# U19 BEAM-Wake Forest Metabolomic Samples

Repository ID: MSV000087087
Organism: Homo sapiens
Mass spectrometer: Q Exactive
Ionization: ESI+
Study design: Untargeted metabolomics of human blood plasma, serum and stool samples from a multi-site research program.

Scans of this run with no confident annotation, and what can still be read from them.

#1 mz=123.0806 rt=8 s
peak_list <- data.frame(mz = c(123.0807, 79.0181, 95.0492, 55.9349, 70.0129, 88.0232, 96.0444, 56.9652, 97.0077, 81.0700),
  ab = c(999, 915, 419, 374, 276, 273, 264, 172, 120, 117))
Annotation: Losses from the precursor: C2H4 to 95.0492, C2H2O to 81.0700. C8H11O+; most likely C8H10O as [M+H]+. No structure assigned.

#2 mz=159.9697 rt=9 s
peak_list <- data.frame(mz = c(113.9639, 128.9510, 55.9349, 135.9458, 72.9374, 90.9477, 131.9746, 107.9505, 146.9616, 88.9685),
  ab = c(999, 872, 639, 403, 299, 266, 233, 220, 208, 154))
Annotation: Likely inorganic or metal-containing ion. Confidence 0.80.

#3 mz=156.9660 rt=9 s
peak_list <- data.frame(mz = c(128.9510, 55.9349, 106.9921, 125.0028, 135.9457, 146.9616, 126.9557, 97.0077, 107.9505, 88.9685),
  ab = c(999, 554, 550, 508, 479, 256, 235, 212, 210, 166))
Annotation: Likely inorganic or metal-containing ion. Confidence 0.80.

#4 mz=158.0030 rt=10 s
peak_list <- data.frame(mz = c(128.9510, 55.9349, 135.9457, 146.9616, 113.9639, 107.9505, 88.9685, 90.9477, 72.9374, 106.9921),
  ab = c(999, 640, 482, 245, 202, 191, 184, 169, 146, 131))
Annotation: Likely inorganic or metal-containing ion. Confidence 0.80.

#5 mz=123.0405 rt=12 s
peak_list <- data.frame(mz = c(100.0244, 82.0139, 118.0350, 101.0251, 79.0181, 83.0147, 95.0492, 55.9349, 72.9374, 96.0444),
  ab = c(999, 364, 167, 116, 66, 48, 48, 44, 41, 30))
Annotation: Likely magnesium adduct ion: MgC4H7N2O+. Confidence 0.60.

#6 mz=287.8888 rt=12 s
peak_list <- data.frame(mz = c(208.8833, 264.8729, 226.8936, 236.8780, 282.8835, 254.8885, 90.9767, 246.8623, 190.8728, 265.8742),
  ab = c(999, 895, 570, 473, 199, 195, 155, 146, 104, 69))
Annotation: Likely inorganic or metal-containing ion. Confidence 0.80.

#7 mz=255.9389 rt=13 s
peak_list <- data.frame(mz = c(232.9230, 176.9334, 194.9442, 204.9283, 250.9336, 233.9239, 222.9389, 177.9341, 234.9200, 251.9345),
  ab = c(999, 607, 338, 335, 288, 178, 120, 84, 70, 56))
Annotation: Likely inorganic or metal-containing ion. Confidence 0.80.

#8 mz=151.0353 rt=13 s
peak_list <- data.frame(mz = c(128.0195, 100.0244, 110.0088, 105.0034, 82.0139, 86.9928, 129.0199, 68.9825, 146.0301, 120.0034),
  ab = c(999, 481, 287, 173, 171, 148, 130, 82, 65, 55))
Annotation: Likely magnesium adduct ion: MgC5H7N2O2+. Confidence 0.79.

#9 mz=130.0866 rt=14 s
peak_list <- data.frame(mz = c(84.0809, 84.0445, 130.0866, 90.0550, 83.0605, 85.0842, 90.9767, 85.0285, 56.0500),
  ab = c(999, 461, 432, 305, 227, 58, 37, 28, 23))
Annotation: Losses from the precursor: CH2O2 to 84.0809, C2H6O to 84.0445. [M+H]+ of C6H11NO2; best candidate, uncertain: Pipecolic acid, O=C(O)C1CCCCN1. Likely class: Carboxylic acids and derivatives. Confidence 0.67.
Chance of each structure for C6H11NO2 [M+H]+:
- Pipecolic acid, O=C(O)C1CCCCN1 0.67
- something else 0.33

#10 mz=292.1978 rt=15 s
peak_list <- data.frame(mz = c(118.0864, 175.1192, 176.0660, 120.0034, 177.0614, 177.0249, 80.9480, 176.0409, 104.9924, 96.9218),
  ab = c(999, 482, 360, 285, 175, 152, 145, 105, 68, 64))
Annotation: Best ion formula, uncertain: C11H26N5O4+. This ion alone may not settle the call. Confidence 0.61.

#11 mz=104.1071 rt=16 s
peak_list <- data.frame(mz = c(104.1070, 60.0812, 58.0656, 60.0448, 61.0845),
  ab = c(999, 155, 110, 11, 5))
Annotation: Losses from the precursor: C2H6O to 58.0656. Likely Choline, C[N+](C)(C)CCO (C5H14NO, [M]+). Confidence 0.77.
Chance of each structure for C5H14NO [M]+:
- Choline, C[N+](C)(C)CCO 0.77
- something else 0.23

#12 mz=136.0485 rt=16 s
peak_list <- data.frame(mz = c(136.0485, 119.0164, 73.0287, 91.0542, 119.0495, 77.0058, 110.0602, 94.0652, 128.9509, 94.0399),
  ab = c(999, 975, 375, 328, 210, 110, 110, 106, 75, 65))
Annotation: Small ions: 94.0399 C4H4N3+, 73.0287 C3H5O2+. No confident formula. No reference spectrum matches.

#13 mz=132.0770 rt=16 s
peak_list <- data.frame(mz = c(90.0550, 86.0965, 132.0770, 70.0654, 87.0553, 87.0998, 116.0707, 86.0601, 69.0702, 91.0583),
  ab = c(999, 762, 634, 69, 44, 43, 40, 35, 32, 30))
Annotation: Likely Creatine, CN(CC(=O)O)C(=N)N (C4H9N3O2, [M+H]+). Confidence 0.89.
Chance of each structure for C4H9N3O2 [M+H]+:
- Creatine, CN(CC(=O)O)C(=N)N 0.89
- something else 0.11

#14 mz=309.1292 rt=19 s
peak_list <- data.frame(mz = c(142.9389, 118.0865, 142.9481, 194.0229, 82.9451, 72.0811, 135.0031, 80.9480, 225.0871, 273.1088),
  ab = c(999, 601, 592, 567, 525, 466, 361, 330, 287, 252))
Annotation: Losses from the precursor: 2 H2O to 273.1088. Composition C11H21N2O8+; not identified further. This scan alone may not settle the call.

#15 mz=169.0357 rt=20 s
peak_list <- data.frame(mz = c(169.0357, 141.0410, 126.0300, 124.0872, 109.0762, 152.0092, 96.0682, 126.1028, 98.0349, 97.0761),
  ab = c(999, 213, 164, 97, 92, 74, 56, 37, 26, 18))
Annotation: Losses from the precursor: NH3 to 152.0092, CO to 141.0410, HNCO to 126.0300. Likely Uric acid, O=c1[nH]c(=O)c2[nH]c(O)nc2[nH]1 (C5H4N4O3, [M+H]+). Confidence 0.87.
Chance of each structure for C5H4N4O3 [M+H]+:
- Uric acid, O=c1[nH]c(=O)c2[nH]c(O)nc2[nH]1 0.87
- 2,4-dihydro-1H-pyrazolo[4,3-d]pyrimidine-3,5,7-trione, O=c1[nH]c(=O)c2[nH][nH]c(=O)c2[nH]1 0.04
- something else 0.09
